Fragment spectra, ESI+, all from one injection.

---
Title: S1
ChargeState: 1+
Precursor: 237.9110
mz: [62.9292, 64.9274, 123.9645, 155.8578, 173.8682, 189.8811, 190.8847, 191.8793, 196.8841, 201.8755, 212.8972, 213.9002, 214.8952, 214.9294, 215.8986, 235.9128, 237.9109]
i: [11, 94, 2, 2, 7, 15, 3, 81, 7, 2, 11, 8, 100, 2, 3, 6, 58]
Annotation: Likely inorganic or metal-containing ion. Estimated probability 0.80. It comes off at 29.2 min. Collision energy 53.

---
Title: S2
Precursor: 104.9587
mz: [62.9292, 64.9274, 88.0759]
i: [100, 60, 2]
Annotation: Likely inorganic or metal-containing ion. Estimated probability 0.80. It comes off at 29.2 min. Collision energy 53.

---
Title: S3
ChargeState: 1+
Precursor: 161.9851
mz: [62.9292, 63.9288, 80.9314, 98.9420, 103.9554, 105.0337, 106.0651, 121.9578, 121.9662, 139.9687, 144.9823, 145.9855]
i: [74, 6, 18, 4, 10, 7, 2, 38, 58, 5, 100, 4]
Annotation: Likely inorganic or metal-containing ion. Estimated probability 0.65. It comes off at 29.2 min. Collision energy 53.

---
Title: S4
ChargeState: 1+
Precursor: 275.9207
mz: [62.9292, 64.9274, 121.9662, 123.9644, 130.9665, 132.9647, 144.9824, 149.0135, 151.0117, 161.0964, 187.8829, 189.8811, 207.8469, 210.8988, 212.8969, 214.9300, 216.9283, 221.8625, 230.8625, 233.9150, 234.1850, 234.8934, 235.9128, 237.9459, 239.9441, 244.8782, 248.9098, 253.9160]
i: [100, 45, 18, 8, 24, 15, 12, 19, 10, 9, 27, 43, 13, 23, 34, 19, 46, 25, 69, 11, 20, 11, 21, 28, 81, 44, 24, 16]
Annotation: Likely inorganic or metal-containing ion. Estimated probability 0.80. It comes off at 29.2 min. Collision energy 53.

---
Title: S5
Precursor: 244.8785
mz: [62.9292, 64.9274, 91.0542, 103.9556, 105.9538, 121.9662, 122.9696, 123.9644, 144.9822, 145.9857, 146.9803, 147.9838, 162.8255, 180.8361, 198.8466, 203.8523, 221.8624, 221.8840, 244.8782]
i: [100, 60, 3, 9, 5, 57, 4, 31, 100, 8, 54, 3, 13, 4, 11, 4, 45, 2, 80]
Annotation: Likely inorganic or metal-containing ion. Estimated probability 0.80. It comes off at 29.2 min. Collision energy 53.

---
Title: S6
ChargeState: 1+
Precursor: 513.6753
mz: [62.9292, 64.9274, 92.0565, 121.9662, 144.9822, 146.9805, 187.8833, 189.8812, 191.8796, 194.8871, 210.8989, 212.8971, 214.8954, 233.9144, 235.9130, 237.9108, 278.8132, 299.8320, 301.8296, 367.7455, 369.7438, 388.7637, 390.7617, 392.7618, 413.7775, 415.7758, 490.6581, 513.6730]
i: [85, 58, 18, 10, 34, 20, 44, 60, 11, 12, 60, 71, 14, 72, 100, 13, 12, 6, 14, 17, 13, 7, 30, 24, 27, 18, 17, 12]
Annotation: Likely inorganic or metal-containing ion. Estimated probability 0.80. It comes off at 29.1 min. Collision energy 53.

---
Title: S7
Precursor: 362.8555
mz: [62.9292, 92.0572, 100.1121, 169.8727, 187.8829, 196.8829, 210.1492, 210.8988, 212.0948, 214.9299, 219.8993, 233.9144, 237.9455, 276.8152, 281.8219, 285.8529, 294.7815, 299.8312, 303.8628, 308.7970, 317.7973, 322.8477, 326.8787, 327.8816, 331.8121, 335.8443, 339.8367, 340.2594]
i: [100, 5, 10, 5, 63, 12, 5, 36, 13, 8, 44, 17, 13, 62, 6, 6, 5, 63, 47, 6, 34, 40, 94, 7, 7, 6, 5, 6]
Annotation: Likely inorganic or metal-containing ion. Estimated probability 0.80. It comes off at 29.2 min. Collision energy 53.

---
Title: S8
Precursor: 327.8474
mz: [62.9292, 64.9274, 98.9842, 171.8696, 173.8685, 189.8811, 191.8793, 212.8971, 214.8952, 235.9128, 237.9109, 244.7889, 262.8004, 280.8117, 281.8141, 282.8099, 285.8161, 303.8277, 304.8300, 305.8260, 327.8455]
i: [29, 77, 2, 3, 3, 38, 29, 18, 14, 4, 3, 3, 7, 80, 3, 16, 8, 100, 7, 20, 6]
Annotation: Likely inorganic or metal-containing ion. Estimated probability 0.80. It comes off at 29.0 min. Collision energy 53.

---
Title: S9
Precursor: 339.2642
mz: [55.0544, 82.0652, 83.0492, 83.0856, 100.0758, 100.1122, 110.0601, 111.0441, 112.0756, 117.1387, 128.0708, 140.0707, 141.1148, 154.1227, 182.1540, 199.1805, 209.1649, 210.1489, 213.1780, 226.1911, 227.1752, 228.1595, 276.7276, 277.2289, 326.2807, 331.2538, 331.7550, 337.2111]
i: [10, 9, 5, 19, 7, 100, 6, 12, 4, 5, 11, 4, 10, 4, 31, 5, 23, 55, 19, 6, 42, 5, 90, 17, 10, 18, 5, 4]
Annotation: By mass alone: 128.0708 C6H10NO2+, 117.1387 C6H17N2+, 111.0441 C6H7O2+, 110.0601 C6H8NO+, 100.1122 C6H14N+, 100.0758 C5H10NO+, 83.0856 C6H11+, 83.0492 C5H7O+, 82.0652 C5H8N+, 55.0544 C4H7+. It comes off at 29.2 min. Collision energy 53.

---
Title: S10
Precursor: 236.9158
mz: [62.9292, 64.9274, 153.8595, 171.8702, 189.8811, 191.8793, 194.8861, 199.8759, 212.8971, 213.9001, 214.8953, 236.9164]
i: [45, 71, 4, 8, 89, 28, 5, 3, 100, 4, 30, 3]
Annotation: Likely inorganic or metal-containing ion. Estimated probability 0.80. It comes off at 29.0 min. Collision energy 53.

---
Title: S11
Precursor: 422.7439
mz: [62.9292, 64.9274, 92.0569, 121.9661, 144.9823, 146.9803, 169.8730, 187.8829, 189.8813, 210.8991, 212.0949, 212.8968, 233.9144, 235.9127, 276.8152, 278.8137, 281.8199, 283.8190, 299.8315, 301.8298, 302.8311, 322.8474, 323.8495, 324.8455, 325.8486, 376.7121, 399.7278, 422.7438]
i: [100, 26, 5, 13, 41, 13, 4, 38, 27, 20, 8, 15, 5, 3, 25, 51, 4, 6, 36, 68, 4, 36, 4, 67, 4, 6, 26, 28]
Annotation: Likely inorganic or metal-containing ion. Estimated probability 0.80. It comes off at 29.1 min. Collision energy 53.

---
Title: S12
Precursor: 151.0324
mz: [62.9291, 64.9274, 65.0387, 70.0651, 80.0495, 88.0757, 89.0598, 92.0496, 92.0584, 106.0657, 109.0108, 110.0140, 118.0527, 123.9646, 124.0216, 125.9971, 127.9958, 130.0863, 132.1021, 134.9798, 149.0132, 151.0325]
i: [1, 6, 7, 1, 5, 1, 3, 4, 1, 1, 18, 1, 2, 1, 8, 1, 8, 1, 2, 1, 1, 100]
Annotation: Tentatively 2-Aminobenzothiazole, Nc1nc2ccccc2s1 (C7H6N2S, [M+H]+). The call may need more than this one scan. Estimated probability 0.62. It comes off at 29.2 min. Collision energy 53.
Structure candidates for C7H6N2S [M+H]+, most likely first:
- 2-Aminobenzothiazole, Nc1nc2ccccc2s1: 0.62
- something else: 0.38
Annotated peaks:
- 65.0387 = C5H5+ loss of C2H2N2S
- 80.0495 = C5H6N+ loss of C2HNS
- 92.0496 = C6H6N+ loss of CHNS
- 109.0108 = C6H5S+ loss of CH2N2
- 118.0527 = C7H6N2+•
- 124.0216 = C6H6NS+ loss of HCN
- 151.0325 = C7H7N2S+ precursor

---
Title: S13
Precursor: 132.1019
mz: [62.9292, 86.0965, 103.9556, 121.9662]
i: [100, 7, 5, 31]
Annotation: The ion is C6H14NO2+. Much of the strong signal is not assigned to this ion. The spectrum may be mixed. It comes off at 29.0 min. Collision energy 53.

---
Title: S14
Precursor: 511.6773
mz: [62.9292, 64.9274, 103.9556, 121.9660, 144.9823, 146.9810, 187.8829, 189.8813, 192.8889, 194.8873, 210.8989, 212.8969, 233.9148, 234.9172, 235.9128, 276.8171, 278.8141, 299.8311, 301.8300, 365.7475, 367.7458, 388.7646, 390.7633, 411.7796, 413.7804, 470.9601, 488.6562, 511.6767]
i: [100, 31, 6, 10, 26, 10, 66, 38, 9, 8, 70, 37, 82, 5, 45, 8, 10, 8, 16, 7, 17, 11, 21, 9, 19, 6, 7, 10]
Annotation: Likely inorganic or metal-containing ion. Estimated probability 0.80. It comes off at 29.0 min. Collision energy 53.

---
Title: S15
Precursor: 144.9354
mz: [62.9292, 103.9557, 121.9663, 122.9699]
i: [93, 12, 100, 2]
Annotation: Likely inorganic or metal-containing ion. Estimated probability 0.80. The spectrum may be mixed. It comes off at 29.1 min. Collision energy 53.

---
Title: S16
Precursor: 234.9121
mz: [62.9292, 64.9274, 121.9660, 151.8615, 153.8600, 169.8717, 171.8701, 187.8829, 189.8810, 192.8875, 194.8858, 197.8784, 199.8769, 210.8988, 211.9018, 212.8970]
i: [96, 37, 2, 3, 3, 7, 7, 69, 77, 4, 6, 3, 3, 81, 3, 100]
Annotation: Likely inorganic or metal-containing ion. Estimated probability 0.80. The spectrum may be mixed. It comes off at 29.0 min. Collision energy 53.

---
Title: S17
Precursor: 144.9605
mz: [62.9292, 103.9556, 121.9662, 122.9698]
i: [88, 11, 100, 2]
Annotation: Likely inorganic or metal-containing ion. Estimated probability 0.80. The spectrum may be mixed. It comes off at 29.1 min. Collision energy 53.

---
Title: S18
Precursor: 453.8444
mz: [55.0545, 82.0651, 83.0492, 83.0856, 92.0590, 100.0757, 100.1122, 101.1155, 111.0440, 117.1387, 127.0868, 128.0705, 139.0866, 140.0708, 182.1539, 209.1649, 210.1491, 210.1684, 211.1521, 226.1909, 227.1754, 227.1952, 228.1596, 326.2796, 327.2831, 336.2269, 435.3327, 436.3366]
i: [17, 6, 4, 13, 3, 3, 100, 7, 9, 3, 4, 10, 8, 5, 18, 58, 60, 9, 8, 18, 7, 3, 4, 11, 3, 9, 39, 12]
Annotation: By mass alone: 140.0708 C7H10NO2+, 139.0866 C7H11N2O+, 128.0705 C6H10NO2+, 111.0440 C6H7O2+, 100.1122 C6H14N+, 83.0856 C6H11+, 82.0651 C5H8N+, 55.0545 C4H7+. The spectrum may be mixed. It comes off at 29.2 min. Collision energy 53.

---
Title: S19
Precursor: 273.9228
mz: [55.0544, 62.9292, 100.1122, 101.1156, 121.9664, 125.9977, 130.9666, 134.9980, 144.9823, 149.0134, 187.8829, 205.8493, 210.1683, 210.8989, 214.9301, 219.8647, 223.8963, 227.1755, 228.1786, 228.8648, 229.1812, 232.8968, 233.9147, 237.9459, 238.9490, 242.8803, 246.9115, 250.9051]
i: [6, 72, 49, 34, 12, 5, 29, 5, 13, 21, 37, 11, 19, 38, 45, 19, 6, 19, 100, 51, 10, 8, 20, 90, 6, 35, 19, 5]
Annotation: Likely inorganic or metal-containing ion. Estimated probability 0.80. It comes off at 29.2 min. Collision energy 53.

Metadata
MS platform: Thermo Q Exactive Orbitrap
Sample metadata: run type: pooled QC; method: MS/MS positive mode; material: Cultured cells; chromatography: HILIC; SeQuant ZIC-pHILIC (150 x 4.2 mm, 5 um)
Title: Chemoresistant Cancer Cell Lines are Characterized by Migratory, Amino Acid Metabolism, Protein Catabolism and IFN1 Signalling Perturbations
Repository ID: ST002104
